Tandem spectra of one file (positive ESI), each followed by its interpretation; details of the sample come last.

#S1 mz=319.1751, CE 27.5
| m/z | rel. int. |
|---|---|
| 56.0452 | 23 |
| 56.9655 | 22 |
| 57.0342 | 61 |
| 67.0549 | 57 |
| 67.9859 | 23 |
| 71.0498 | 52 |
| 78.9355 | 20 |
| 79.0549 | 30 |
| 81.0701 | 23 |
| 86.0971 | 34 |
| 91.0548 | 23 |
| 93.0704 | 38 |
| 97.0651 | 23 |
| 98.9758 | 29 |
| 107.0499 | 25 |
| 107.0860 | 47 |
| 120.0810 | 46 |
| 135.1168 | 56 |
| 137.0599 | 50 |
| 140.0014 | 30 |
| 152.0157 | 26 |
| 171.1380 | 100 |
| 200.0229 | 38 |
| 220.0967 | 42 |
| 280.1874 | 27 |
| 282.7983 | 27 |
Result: By mass alone: 171.1380 C10H19O2+, 135.1168 C10H15+, 120.0810 C8H10N+, 107.0860 C8H11+, 107.0499 C7H7O+, 97.0651 C6H9O+, 93.0704 C7H9+, 91.0548 C7H7+, 86.0971 C5H12N+, 81.0701 C6H9+, 79.0549 C6H7+, 71.0498 C4H7O+, 57.0342 C3H5O+.

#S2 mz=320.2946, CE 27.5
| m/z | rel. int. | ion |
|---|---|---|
| 56.9655 | 6 |  |
| 58.0659 | 40 | C3H8N+ |
| 65.0394 | 4 | C5H5+ |
| 69.0706 | 5 | C5H9+ |
| 80.9482 | 4 |  |
| 86.8969 | 4 |  |
| 91.0547 | 100 | C7H7+ |
| 108.1114 | 4 |  |
| 134.9962 | 4 |  |
| 200.0232 | 5 |  |
| 228.2324 | 19 | C14H30NO+ |
| 320.2945 | 48 | C21H38NO+ (precursor) |
Result: C21H38NO+; most likely C21H38NO as [M]+. No structure assigned. Class: Benzene and substituted derivatives. Confidence 0.95.
Candidates for C21H38NO [M]+, with the chance of each: benzyl-(2-hydroxydodecyl)-dimethylazanium, CCCCCCCCCCC(O)C[N+](C)(C)Cc1ccccc1 0.30; benzyl-(11-hydroxydodecyl)-dimethylazanium, CC(O)CCCCCCCCCC[N+](C)(C)Cc1ccccc1 0.11; benzyl-(12-hydroxydodecyl)-dimethylazanium, C[N+](C)(CCCCCCCCCCCCO)Cc1ccccc1 0.04; benzyl-(7-hydroxydodecyl)-dimethylazanium, CCCCCC(O)CCCCCC[N+](C)(C)Cc1ccccc1 0.04; other 0.51

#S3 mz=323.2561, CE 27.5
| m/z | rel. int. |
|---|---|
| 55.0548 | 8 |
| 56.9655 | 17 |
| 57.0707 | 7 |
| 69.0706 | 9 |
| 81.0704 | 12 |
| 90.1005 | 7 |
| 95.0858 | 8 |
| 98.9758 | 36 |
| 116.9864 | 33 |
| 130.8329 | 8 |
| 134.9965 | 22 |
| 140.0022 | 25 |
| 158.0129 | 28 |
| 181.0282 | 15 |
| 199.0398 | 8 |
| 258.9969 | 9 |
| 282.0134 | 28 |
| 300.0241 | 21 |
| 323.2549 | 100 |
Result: By mass alone: 95.0858 C7H11+, 81.0704 C6H9+, 69.0706 C5H9+, 55.0548 C4H7+.

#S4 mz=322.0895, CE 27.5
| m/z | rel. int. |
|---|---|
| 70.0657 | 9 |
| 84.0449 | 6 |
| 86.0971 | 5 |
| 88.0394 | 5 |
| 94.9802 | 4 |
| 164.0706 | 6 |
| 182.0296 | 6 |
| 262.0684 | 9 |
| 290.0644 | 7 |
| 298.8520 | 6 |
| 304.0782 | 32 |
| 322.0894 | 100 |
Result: Mass differences fit CH4O to 290.0644, C2H4O2 to 262.0684. By mass alone: 88.0394 C3H6NO2+, 86.0971 C5H12N+, 84.0449 C4H6NO+, 70.0657 C4H8N+. Ranked ion formulas (unconfirmed): C16H14F2NO4+ (score 0.23, explains 69%).

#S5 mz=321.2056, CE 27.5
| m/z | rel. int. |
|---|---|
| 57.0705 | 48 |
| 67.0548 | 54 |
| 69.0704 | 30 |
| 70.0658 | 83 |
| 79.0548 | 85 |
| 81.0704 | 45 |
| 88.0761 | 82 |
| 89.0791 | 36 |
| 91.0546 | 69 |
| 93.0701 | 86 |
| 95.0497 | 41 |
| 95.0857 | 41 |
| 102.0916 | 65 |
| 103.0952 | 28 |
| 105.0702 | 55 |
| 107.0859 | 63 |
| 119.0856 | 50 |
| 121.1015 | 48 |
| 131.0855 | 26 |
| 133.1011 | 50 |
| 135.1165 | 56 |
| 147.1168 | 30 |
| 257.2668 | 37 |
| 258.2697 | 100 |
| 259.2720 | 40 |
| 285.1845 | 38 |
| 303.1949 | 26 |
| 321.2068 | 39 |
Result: Mass differences fit H2O to 303.1949, 2 H2O to 285.1845. By mass alone: 147.1168 C11H15+, 133.1011 C10H13+, 131.0855 C10H11+, 121.1015 C9H13+, 119.0856 C9H11+, 107.0859 C8H11+, 105.0702 C8H9+, 102.0916 C5H12NO+, 95.0857 C7H11+, 95.0497 C6H7O+, 93.0701 C7H9+, 91.0546 C7H7+, 88.0761 C4H10NO+, 81.0704 C6H9+, 79.0548 C6H7+, 70.0658 C4H8N+, 69.0704 C5H9+, 67.0548 C5H7+, 57.0705 C4H9+.

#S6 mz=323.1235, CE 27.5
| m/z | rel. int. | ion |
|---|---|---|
| 70.0657 | 14 | C4H8N+ |
| 72.0815 | 5 | C4H10N+ |
| 84.0813 | 6 | C5H10N+ |
| 86.0969 | 15 | C5H12N+ |
| 120.0807 | 7 | C8H10N+ |
| 129.1018 | 6 | C6H13N2O+ |
| 148.0755 | 11 | C9H10NO+ |
| 172.0754 | 8 | C11H10NO+ |
| 175.0868 | 5 | C10H11N2O+ |
| 176.0706 | 15 | C10H10NO2+ |
| 189.1024 | 8 | C11H13N2O+ |
| 190.0868 | 7 | C11H12NO2+ |
| 193.0981 | 9 | C10H13N2O2+ |
| 200.0709 | 10 | C12H10NO2+ |
| 204.0653 | 6 | C11H10NO3+ |
| 207.1136 | 11 | C11H15N2O2+ |
| 217.0979 | 15 | C12H13N2O2+ |
| 219.0764 | 7 | C11H11N2O3+ |
| 227.0807 | 5 |  |
| 235.1078 | 11 | C12H15N2O3+ |
| 242.0817 | 6 | C14H12NO3+ |
| 245.0925 | 12 | C13H13N2O3+ |
| 260.0909 | 6 |  |
| 263.1028 | 15 | C13H15N2O4+ |
| 305.1123 | 14 |  |
| 306.0967 | 25 |  |
| 318.9579 | 5 |  |
| 323.1237 | 100 | C15H19N2O6+ (precursor) |
Result: Ion formula C15H19N2O6+; adduct and structure open. Confidence 0.99.
Candidates for C15H18N2O6 [M+H]+, with the chance of each: Dietziamide B, CC=C1NC(=O)C(C(C2=C(O)C(=CC)NC2=O)C(O)CO)=C1O 0.13; other 0.87

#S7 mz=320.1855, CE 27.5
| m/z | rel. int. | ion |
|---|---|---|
| 70.0658 | 100 | C4H8N+ |
| 72.0815 | 1 |  |
| 320.1859 | 3 | C18H26NO4+ (precursor) |
Result: C18H26NO4+; most likely C18H25NO4 as [M+H]+. No structure assigned. Confidence 0.84.

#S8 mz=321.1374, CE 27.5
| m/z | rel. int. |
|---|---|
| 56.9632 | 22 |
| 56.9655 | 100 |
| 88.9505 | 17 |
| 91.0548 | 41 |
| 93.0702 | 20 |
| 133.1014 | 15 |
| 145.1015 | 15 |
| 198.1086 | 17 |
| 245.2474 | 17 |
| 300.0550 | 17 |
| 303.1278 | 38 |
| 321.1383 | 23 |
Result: Mass differences fit H2O to 303.1278. By mass alone: 145.1015 C11H13+, 133.1014 C10H13+, 93.0702 C7H9+, 91.0548 C7H7+.

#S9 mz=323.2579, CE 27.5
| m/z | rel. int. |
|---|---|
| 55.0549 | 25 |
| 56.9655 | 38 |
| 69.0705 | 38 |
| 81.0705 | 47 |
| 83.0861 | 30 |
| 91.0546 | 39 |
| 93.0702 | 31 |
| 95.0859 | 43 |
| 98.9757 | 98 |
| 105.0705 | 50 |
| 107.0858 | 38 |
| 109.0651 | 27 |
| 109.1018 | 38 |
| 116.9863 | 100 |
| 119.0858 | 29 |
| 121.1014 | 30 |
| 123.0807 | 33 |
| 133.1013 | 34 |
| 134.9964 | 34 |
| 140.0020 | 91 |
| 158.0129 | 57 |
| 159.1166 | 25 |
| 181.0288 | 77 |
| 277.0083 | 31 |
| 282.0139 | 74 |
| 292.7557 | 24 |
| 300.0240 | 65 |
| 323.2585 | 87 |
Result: Ion formula C20H35O3+; adduct and structure open.

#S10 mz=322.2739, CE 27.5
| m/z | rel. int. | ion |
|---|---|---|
| 55.0550 | 20 | C4H7+ |
| 57.0706 | 11 | C4H9+ |
| 58.0295 | 12 | C2H4NO+ |
| 67.0549 | 22 | C5H7+ |
| 69.0706 | 24 | C5H9+ |
| 71.0863 | 44 | C5H11+ |
| 79.0548 | 14 | C6H7+ |
| 81.0705 | 30 | C6H9+ |
| 83.0861 | 10 | C6H11+ |
| 91.0545 | 9 | C7H7+ |
| 93.0704 | 24 | C7H9+ |
| 95.0860 | 33 | C7H11+ |
| 99.0810 | 20 | C6H11O+ |
| 105.0702 | 9 | C8H9+ |
| 107.0859 | 13 | C8H11+ |
| 109.0650 | 31 | C7H9O+ |
| 109.1015 | 14 | C8H13+ |
| 121.1013 | 10 | C9H13+ |
| 123.0806 | 32 | C8H11O+ |
| 124.0839 | 9 |  |
| 165.1271 | 21 | C11H17O+ |
| 179.1430 | 35 | C12H19O+ |
| 180.1465 | 44 |  |
| 193.1589 | 9 | C13H21O+ |
| 198.1498 | 9 | C11H20NO2+ |
| 224.2007 | 38 | C14H26NO+ |
| 291.2314 | 53 |  |
| 322.2747 | 100 | C20H36NO2+ (precursor) |
Result: C20H36NO2+; most likely C20H35NO2 as [M+H]+. No structure assigned. Confidence 0.84.

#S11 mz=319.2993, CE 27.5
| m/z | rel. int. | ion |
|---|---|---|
| 52.9010 | 4 |  |
| 55.0551 | 13 | C4H7+ |
| 57.0708 | 10 | C4H9+ |
| 67.0549 | 88 | C5H7+ |
| 68.9641 | 4 |  |
| 69.0708 | 18 | C5H9+ |
| 69.0809 | 4 |  |
| 71.0862 | 5 | C5H11+ |
| 79.0548 | 9 | C6H7+ |
| 81.0704 | 100 | C6H9+ |
| 83.0862 | 9 | C6H11+ |
| 85.1014 | 5 | C6H13+ |
| 91.0547 | 8 | C7H7+ |
| 93.0706 | 13 | C7H9+ |
| 95.0860 | 94 | C7H11+ |
| 104.9931 | 8 |  |
| 105.0707 | 5 | C8H9+ |
| 107.0864 | 9 | C8H11+ |
| 109.1017 | 46 | C8H13+ |
| 121.1018 | 10 | C9H13+ |
| 123.1176 | 18 | C9H15+ |
| 135.1174 | 8 | C10H15+ |
| 137.1333 | 6 | C10H17+ |
| 175.1487 | 9 | C13H19+ |
| 291.0107 | 6 |  |
| 301.2908 | 14 | C22H37+ |
| 319.3001 | 54 | C22H39O+ (precursor) |
Result: C22H39O+; most likely C22H40O2 as [M+H-H2O]+. No structure assigned. Class: Fatty Acyls. Confidence 0.82.

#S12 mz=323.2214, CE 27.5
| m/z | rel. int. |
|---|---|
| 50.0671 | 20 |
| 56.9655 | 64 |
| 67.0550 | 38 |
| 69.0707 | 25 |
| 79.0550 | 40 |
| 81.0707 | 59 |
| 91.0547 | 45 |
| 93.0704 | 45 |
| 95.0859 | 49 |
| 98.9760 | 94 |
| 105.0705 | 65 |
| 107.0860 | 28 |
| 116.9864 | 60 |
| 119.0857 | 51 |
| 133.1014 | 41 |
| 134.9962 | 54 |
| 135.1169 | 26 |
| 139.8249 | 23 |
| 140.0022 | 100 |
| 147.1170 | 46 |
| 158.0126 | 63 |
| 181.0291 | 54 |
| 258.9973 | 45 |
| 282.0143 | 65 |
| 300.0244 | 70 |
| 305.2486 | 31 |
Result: Tentative composition C19H31O4+. Much of the strong signal is not assigned to this ion.

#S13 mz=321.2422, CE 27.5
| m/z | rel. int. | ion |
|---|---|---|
| 50.9683 | 7 |  |
| 55.0550 | 8 | C4H7+ |
| 67.0550 | 9 | C5H7+ |
| 69.0708 | 13 | C5H9+ |
| 81.0708 | 14 | C6H9+ |
| 88.9248 | 8 |  |
| 95.0862 | 8 | C7H11+ |
| 101.8899 | 8 |  |
| 109.0653 | 23 | C7H9O+ |
| 121.1016 | 8 | C9H13+ |
| 123.0804 | 49 | C8H11O+ |
| 135.0801 | 14 | C9H11O+ |
| 179.1430 | 65 | C12H19O+ |
| 265.1801 | 9 | C16H25O3+ |
| 280.3158 | 9 |  |
| 321.2425 | 100 | C20H33O3+ (precursor) |
Result: Tentative composition C20H33O3+. The call may need more than this one scan. Confidence 0.77.

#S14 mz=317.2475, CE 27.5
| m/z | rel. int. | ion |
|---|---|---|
| 55.0551 | 21 | C4H7+ |
| 67.0548 | 39 | C5H7+ |
| 69.0706 | 33 | C5H9+ |
| 81.0704 | 40 | C6H9+ |
| 91.0546 | 18 | C7H7+ |
| 93.0703 | 38 | C7H9+ |
| 95.0860 | 71 | C7H11+ |
| 105.0702 | 44 | C8H9+ |
| 107.0857 | 75 | C8H11+ |
| 109.1015 | 72 | C8H13+ |
| 119.0857 | 51 | C9H11+ |
| 121.1014 | 71 | C9H13+ |
| 123.1174 | 21 | C9H15+ |
| 133.1015 | 26 | C10H13+ |
| 135.1168 | 31 | C10H15+ |
| 137.0960 | 19 | C9H13O+ |
| 145.1014 | 36 | C11H13+ |
| 147.1171 | 38 | C11H15+ |
| 159.1165 | 18 | C12H15+ |
| 161.1324 | 22 | C12H17+ |
| 163.1484 | 38 | C12H19+ |
| 173.1329 | 37 | C13H17+ |
| 187.1493 | 23 | C14H19+ |
| 201.1630 | 32 |  |
| 257.2265 | 100 | C19H29+ |
| 267.2121 | 18 | C20H27+ |
| 285.2218 | 35 | C20H29O+ |
| 317.2465 | 71 | C21H33O2+ (precursor) |
Result: A weak lead: FA 20:5 methyl ester, C21H32O2, [M+H]+. Confidence 0.55.

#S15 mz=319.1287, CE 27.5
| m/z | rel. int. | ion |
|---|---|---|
| 52.9696 | 8 |  |
| 65.0396 | 16 | C5H5+ |
| 67.0550 | 13 | C5H7+ |
| 70.0657 | 46 | C4H8N+ |
| 72.0816 | 19 | C4H10N+ |
| 80.9026 | 9 |  |
| 81.0708 | 10 | C6H9+ |
| 84.0815 | 9 | C5H10N+ |
| 86.0972 | 15 | C5H12N+ |
| 91.0550 | 13 | C7H7+ |
| 92.0500 | 15 | C6H6N+ |
| 94.0659 | 9 | C6H8N+ |
| 94.9758 | 8 |  |
| 120.0375 | 8 |  |
| 120.0450 | 40 | C7H6NO+ |
| 120.0810 | 9 | C8H10N+ |
| 122.0604 | 17 | C7H8NO+ |
| 136.0754 | 76 | C8H10NO+ |
| 148.0396 | 27 | C8H6NO2+ |
| 164.0707 | 17 | C9H10NO2+ |
| 166.0501 | 19 | C8H8NO3+ |
| 227.1184 | 20 | C14H15N2O+ |
| 255.1129 | 100 | C15H15N2O2+ |
| 283.1081 | 27 | C16H15N2O3+ |
| 301.1172 | 53 |  |
Result: C16H19N2O5+; most likely C16H18N2O5 as [M+H]+. No structure assigned. Confidence 0.86.

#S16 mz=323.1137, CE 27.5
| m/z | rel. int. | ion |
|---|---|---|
| 52.8979 | 5 |  |
| 56.9656 | 13 |  |
| 59.9724 | 6 |  |
| 60.9313 | 7 |  |
| 81.0702 | 9 | C6H9+ |
| 95.0493 | 19 | C6H7O+ |
| 98.9757 | 24 |  |
| 105.0698 | 7 | C8H9+ |
| 116.9863 | 19 |  |
| 119.0369 | 15 | C7H5NO+• |
| 134.9965 | 14 |  |
| 137.0472 | 100 | C7H7NO2+• |
| 140.0016 | 23 |  |
| 158.0118 | 15 |  |
| 181.0288 | 19 |  |
| 187.2330 | 7 |  |
| 207.0379 | 8 |  |
| 253.1575 | 9 |  |
| 261.1136 | 16 | C16H13N4+ |
| 282.0132 | 25 |  |
| 282.0850 | 8 |  |
| 300.0233 | 20 |  |
| 305.1031 | 11 |  |
| 323.1143 | 18 | C17H15N4O3+ (precursor) |
Result: Tentative composition C17H15N4O3+. Confidence 0.59.
Candidates for C17H14N4O3 [M+H]+, with the chance of each: CC1=NN(c2ccccc2)C(=O)C1N=Nc1ccccc1C(=O)O 0.13; C=C1NN(c2ccccc2)C(=O)C1=NNc1ccc(C(=O)O)cc1 0.04; other 0.83

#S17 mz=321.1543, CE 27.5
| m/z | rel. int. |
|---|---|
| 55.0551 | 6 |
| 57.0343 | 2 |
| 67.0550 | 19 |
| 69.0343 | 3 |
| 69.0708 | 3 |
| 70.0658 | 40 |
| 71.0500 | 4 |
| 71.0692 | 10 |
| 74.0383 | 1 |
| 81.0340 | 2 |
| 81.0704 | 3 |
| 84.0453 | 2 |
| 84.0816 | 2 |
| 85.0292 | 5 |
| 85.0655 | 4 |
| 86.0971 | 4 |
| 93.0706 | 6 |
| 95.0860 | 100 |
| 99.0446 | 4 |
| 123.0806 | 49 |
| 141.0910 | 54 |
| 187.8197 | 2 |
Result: Mass differences fit C6H12O6 to 141.0910. By mass alone: 141.0910 C8H13O2+, 123.0806 C8H11O+, 95.0860 C7H11+, 93.0706 C7H9+, 70.0658 C4H8N+.

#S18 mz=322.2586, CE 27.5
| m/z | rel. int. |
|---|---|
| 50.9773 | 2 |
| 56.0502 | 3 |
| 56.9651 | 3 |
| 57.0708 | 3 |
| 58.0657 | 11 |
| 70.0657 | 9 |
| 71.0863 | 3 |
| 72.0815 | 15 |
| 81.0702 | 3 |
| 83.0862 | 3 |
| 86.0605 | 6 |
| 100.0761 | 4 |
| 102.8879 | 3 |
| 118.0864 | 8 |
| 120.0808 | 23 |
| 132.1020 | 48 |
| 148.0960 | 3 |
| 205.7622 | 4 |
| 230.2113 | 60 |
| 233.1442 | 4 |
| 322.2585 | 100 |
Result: By mass alone: 132.1020 C6H14NO2+, 120.0808 C8H10N+, 118.0864 C5H12NO2+, 100.0761 C5H10NO+, 86.0605 C4H8NO+, 83.0862 C6H11+, 81.0702 C6H9+, 72.0815 C4H10N+, 70.0657 C4H8N+, 58.0657 C3H8N+.

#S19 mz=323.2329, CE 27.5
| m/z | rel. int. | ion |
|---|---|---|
| 55.0549 | 15 | C4H7+ |
| 56.0502 | 14 | C3H6N+ |
| 67.0550 | 36 | C5H7+ |
| 69.0705 | 9 | C5H9+ |
| 70.0658 | 12 | C4H8N+ |
| 71.0499 | 10 | C4H7O+ |
| 79.0549 | 9 | C6H7+ |
| 81.0704 | 40 | C6H9+ |
| 83.0499 | 13 | C5H7O+ |
| 84.0815 | 10 | C5H10N+ |
| 85.0652 | 9 | C5H9O+ |
| 91.0547 | 18 | C7H7+ |
| 93.0704 | 25 | C7H9+ |
| 95.0861 | 19 | C7H11+ |
| 98.0965 | 30 | C6H12N+ |
| 105.0702 | 14 | C8H9+ |
| 107.0857 | 12 | C8H11+ |
| 110.0967 | 8 | C7H12N+ |
| 119.0854 | 12 | C9H11+ |
| 133.1008 | 9 | C10H13+ |
| 135.1164 | 8 | C10H15+ |
| 161.1324 | 18 | C12H17+ |
| 178.1591 | 23 | C12H20N+ |
| 195.1855 | 9 | C12H23N2+ |
| 196.1703 | 17 | C12H22NO+ |
| 305.2214 | 42 |  |
| 313.8797 | 7 |  |
| 323.2327 | 100 | C18H31N2O3+ (precursor) |
Result: C18H31N2O3+; most likely C18H30N2O3 as [M+H]+. No structure assigned. Confidence 0.82.

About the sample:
Source given for the study: Marchantia polymorpha
Instrument: Q Exactive
Project: Reference metabolome of Marchantia polymorpha, several tissues, redundant spectra removed
